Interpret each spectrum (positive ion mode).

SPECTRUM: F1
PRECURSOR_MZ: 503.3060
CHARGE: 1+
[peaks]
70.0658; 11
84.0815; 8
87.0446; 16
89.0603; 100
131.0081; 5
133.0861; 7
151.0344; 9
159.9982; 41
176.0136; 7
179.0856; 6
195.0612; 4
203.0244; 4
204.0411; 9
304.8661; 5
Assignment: Low-mass fragments fit 133.0861 C6H13O3+, 89.0603 C4H9O2+, 87.0446 C4H7O2+, 84.0815 C5H10N+, 70.0658 C4H8N+. Observed at 73 s. Collision energy 55.

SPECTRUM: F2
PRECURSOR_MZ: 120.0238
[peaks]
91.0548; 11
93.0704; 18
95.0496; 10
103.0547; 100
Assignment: Unknown. The spectrum may be mixed. Observed at 79 s. Collision energy 55.

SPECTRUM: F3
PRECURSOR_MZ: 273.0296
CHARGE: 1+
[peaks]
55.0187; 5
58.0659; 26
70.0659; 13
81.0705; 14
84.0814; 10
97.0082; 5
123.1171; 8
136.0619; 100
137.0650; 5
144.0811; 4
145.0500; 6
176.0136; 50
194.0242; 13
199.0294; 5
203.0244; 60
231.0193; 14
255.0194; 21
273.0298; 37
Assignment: Losses from the precursor: H2O to 255.0194, C2H2O to 231.0193. Low-mass fragments fit 145.0500 C6H9O4+, 81.0705 C6H9+, 70.0659 C4H8N+. Observed at 71 s. Collision energy 55.

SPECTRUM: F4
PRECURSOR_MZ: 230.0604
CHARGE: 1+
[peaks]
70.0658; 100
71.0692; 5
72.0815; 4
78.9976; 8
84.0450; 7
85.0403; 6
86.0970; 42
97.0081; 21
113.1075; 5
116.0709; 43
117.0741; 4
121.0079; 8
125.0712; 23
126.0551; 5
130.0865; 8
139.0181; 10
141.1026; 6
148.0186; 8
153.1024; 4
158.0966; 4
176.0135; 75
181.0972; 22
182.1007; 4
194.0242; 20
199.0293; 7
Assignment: Low-mass fragments fit 130.0865 C6H12NO2+, 125.0712 C6H9N2O+, 116.0709 C5H10NO2+, 85.0403 C3H5N2O+, 84.0450 C4H6NO+, 70.0658 C4H8N+. The spectrum may be mixed. Observed at 75 s. Collision energy 55.

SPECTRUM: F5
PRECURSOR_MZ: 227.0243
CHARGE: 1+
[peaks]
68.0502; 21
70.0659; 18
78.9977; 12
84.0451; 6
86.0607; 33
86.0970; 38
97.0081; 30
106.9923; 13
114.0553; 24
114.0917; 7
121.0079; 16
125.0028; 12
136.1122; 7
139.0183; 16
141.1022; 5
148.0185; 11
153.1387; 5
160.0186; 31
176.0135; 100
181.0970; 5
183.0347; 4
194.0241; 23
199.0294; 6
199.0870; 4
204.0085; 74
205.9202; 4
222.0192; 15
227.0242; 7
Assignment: Low-mass fragments fit 84.0451 C4H6NO+, 68.0502 C4H6N+. The spectrum may be mixed. Observed at 75 s. Collision energy 55.

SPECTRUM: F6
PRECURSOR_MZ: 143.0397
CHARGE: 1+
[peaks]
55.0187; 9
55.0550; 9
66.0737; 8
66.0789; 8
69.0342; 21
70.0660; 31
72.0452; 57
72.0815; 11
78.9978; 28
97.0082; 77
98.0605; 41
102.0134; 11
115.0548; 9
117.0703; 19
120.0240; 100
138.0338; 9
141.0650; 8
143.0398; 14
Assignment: Low-mass fragments fit 98.0605 C5H8NO+, 72.0452 C3H6NO+, 69.0342 C4H5O+. Observed at 80 s. Collision energy 55.

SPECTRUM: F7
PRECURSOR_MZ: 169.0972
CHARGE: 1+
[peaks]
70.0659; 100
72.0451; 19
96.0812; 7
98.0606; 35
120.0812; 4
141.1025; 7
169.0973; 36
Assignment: Likely Cyclo(-Ala-Pro), CC1N=C(O)C2CCCN2C1=O (C8H12N2O2, [M+H]+). Observed at 72 s. Collision energy 55.
Peak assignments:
m/z 70.0659 C4H8N+ pyrrolinium (proline/pyrrolidine immonium)
m/z 72.0451 C3H6NO+ (C5H7NO lost)
m/z 96.0812 C6H10N+ (C2H3NO2 lost)
m/z 98.0606 C5H8NO+ (C3H5NO lost)
m/z 141.1025 C7H13N2O+ (CO lost)
m/z 169.0973 C8H13N2O2+ precursor
Possible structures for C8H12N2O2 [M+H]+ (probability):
0.70 Cyclo(-Ala-Pro), CC1N=C(O)C2CCCN2C1=O
0.30 none of these

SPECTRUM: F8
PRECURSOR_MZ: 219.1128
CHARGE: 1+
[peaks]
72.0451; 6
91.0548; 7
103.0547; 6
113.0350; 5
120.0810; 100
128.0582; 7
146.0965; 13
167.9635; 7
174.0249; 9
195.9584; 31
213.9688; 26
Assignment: Likely formula C12H14N2O2 ([M+H]+, ion C12H15N2O2+). Observed at 74 s. Collision energy 55.
Peak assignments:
m/z 72.0451 C3H6NO+ (C9H9NO lost)
m/z 91.0548 C7H7+ (C5H8N2O2 lost)
m/z 103.0547 C8H7+ (C4H8N2O2 lost)
m/z 113.0350 C4H5N2O2+ (C8H10 lost)
m/z 120.0810 C8H10N+ (C4H5NO2 lost)
m/z 146.0965 C10H12N+ (C2H3NO2 lost)
Possible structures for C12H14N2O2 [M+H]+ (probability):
0.22 Cyclo(L-Phe-Ala), CC1NC(=O)C(Cc2ccccc2)NC1=O
0.78 none of these

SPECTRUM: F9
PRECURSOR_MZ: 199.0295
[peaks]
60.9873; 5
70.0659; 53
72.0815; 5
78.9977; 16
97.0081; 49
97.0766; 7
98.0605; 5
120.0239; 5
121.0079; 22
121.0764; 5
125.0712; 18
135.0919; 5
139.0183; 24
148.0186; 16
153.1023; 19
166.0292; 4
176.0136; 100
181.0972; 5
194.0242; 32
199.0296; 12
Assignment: Not annotated. Observed at 79 s. Collision energy 55.

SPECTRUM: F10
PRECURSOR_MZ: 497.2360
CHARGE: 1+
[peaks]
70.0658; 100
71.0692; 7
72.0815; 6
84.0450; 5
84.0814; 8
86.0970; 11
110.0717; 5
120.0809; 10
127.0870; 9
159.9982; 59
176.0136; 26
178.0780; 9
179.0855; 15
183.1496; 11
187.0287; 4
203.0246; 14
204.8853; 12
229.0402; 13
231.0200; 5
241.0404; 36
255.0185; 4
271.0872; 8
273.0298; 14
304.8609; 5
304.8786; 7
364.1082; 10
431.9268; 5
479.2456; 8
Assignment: Low-mass fragments fit 127.0870 C6H11N2O+, 120.0809 C8H10N+, 86.0970 C5H12N+, 84.0814 C5H10N+, 72.0815 C4H10N+, 70.0658 C4H8N+. Ranked ion formulas (unconfirmed): C21H33N6O8+, score 0.13. Observed at 72 s. Collision energy 55.

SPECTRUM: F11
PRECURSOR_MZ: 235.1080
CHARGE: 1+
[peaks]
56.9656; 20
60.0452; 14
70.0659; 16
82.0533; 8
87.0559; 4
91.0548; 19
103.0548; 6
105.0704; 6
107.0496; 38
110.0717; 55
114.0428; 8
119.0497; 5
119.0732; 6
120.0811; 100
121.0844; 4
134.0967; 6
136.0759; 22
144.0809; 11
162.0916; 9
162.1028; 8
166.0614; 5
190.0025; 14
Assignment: Tentative composition C12H15N2O3+. Observed at 78 s. Collision energy 55.
Peak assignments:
m/z 60.0452 C2H6NO+ (C10H9NO2 lost)
m/z 70.0659 C4H8N+ (C8H7NO3 lost)
m/z 87.0559 C3H7N2O+ (C9H8O2 lost)
m/z 91.0548 C7H7+ (C5H8N2O3 lost)
m/z 103.0548 C8H7+ (C4H8N2O3 lost)
m/z 105.0704 C8H9+ (C4H6N2O3 lost)
m/z 107.0496 C7H7O+ (C5H8N2O2 lost)
m/z 119.0497 C8H7O+ (C4H8N2O2 lost)
m/z 120.0811 C8H10N+ (C4H5NO3 lost)
m/z 134.0967 C9H12N+ (C3H3NO3 lost)
m/z 136.0759 C8H10NO+ (C4H5NO2 lost)
m/z 144.0809 C10H10N+ (C2H5NO3 lost)
m/z 162.0916 C10H12NO+ (C2H3NO2 lost)
Possible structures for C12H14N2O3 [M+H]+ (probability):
0.19 CYCLO(-PHE-SER), O=C1NC(Cc2ccccc2)C(=O)NC1CO
0.03 cyclo(L-Tyr-Ala), CC1NC(=O)C(Cc2ccc(O)cc2)NC1=O
0.78 none of these

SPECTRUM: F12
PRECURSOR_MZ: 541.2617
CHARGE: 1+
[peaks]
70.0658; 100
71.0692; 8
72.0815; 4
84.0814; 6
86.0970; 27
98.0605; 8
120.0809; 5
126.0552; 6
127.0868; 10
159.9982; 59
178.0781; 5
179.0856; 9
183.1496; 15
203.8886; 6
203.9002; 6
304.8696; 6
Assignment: Low-mass fragments fit 127.0868 C6H11N2O+, 126.0552 C6H8NO2+, 120.0809 C8H10N+, 98.0605 C5H8NO+, 86.0970 C5H12N+, 84.0814 C5H10N+, 70.0658 C4H8N+. Ranked ion formulas (unconfirmed): C23H37N6O9+, score 0.14. Observed at 73 s. Collision energy 55.

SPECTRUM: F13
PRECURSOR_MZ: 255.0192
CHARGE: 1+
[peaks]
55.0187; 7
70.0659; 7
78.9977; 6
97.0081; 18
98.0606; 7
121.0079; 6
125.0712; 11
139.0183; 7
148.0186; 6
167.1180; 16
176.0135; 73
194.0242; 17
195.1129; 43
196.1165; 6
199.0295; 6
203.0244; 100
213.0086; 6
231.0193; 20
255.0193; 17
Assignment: Unassigned. Observed at 72 s. Collision energy 55.

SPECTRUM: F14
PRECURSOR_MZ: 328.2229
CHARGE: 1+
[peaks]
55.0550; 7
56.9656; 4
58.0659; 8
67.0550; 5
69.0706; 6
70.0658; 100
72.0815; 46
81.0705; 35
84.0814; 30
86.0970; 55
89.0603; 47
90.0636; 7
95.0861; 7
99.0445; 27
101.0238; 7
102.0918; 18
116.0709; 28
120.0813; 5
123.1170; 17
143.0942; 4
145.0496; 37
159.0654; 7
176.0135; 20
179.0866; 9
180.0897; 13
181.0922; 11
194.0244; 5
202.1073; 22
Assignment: Tentative composition C16H30N3O4+. The spectrum may be mixed. Observed at 73 s. Collision energy 55.
Peak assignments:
m/z 55.0550 C4H7+
m/z 58.0659 C3H8N+
m/z 67.0550 C5H7+
m/z 69.0706 C5H9+
m/z 70.0658 C4H8N+
m/z 72.0815 C4H10N+
m/z 81.0705 C6H9+
m/z 84.0814 C5H10N+
m/z 86.0970 C5H12N+
m/z 95.0861 C7H11+
m/z 99.0445 C5H7O2+
m/z 101.0238 C4H5O3+
m/z 102.0918 C5H12NO+
m/z 116.0709 C5H10NO2+
m/z 120.0813 C8H10N+
m/z 123.1170 C9H15+
m/z 145.0496 C6H9O4+ (C10H21N3 lost)
m/z 159.0654 C7H11O4+ (C9H19N3 lost)
m/z 179.0866 C14H11+ (C2H19N3O4 lost)
m/z 180.0897 C9H12N2O2+•
m/z 202.1073 C9H16NO4+ (C7H14N2 lost)
Possible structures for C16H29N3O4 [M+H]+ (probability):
0.14 Leu-Val-Pro, CC(C)CC(N)C(=O)NC(C(=O)N1CCCC1C(=O)O)C(C)C
0.07 Val-Ile-Pro, CCC(C)C(NC(=O)C(N)C(C)C)C(=O)N1CCCC1C(=O)O
0.07 Ile-Val-Pro, CCC(C)C(N)C(=O)NC(C(=O)N1CCCC1C(=O)O)C(C)C
0.72 none of these

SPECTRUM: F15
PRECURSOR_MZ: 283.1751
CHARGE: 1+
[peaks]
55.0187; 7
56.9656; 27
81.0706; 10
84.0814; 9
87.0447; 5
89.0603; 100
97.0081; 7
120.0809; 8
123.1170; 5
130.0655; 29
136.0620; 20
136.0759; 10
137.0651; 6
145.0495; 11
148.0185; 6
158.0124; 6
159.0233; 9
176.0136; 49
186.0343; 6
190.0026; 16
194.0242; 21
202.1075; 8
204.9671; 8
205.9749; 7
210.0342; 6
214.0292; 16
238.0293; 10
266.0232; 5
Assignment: Tentatively Hexaethylene glycol, OCCOCCOCCOCCOCCOCCO or a related isomer (C12H26O7, [M+H]+). Some main peaks are unassigned, so the spectrum may be mixed. Observed at 75 s. Collision energy 55.

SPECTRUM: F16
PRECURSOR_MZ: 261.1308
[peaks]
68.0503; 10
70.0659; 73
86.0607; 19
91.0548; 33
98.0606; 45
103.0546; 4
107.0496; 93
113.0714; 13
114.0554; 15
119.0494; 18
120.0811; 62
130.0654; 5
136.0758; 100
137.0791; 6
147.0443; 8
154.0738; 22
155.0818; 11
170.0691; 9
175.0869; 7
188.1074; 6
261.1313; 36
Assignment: Ranked ion formulas (unconfirmed): C8H17N6O4+, score 0.50. If right, neutral C8H16N6O4, [M+H]+. If C8H17N6O4+: assigned ions: 154.0738 C5H8N5O+, 114.0554 C5H8NO2+, 113.0714 C5H9N2O+, 98.0606 C5H8NO+, 86.0607 C4H8NO+, 70.0659 C4H8N+, 68.0503 C4H6N+. The spectrum may be mixed. Observed at 75 s. Collision energy 55.

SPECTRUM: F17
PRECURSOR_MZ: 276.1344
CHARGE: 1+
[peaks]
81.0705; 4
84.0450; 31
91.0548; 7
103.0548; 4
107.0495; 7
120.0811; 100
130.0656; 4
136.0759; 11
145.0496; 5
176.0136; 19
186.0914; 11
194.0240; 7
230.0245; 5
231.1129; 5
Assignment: Tentative composition C14H18N3O3+. Observed at 72 s. Collision energy 55.
Peak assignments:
m/z 81.0705 C6H9+ (C8H9N3O3 lost)
m/z 84.0450 C4H6NO+ (C10H12N2O2 lost)
m/z 91.0548 C7H7+ (C7H11N3O3 lost)
m/z 103.0548 C8H7+ (C6H11N3O3 lost)
m/z 107.0495 C7H7O+ (C7H11N3O2 lost)
m/z 120.0811 C8H10N+ (C6H8N2O3 lost)
m/z 130.0656 C9H8N+ (C5H10N2O3 lost)
m/z 136.0759 C8H10NO+ (C6H8N2O2 lost)
m/z 186.0914 C12H12NO+ (C2H6N2O2 lost)
m/z 231.1129 C13H15N2O2+ (CH3NO lost)

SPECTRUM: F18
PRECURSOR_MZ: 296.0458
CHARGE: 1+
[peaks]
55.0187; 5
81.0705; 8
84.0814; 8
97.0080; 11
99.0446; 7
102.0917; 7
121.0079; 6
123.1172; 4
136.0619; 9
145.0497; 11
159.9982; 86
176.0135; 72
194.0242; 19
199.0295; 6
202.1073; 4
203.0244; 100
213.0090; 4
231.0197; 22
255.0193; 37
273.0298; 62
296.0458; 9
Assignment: Low-mass fragments fit 136.0619 C5H6N5+, 102.0917 C5H12NO+, 99.0446 C5H7O2+, 84.0814 C5H10N+, 81.0705 C6H9+. Observed at 74 s. Collision energy 55.

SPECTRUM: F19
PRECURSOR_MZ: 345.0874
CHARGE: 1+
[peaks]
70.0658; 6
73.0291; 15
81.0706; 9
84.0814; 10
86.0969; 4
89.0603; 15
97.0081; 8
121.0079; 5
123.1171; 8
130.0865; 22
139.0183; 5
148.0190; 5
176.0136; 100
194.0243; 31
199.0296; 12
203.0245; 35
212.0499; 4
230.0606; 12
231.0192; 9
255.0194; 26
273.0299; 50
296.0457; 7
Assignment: Losses from the precursor: C6H10O4 to 199.0296. Low-mass fragments fit 130.0865 C6H12NO2+, 89.0603 C4H9O2+, 84.0814 C5H10N+, 81.0706 C6H9+, 73.0291 C3H5O2+, 70.0658 C4H8N+. Ranked ion formulas (unconfirmed): C20H13N2O4+, score 0.67. If right, neutral C20H12N2O4, [M+H]+. Observed at 76 s. Collision energy 55.

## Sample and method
Organism or sample type: Bacteroides thetaiotaomicron
Acquired on: Thermo Q-Exactive HF
Preparation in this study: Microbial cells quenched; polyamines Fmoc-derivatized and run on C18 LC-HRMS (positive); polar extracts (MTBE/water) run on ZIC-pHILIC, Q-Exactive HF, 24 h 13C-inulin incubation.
Strain: ATCC 29148
Material: microbial cells
Treatment: 13C-labelled inulin tracer
Time: 24 h
Method: Fmoc-derivatization-LC-HRMS
Data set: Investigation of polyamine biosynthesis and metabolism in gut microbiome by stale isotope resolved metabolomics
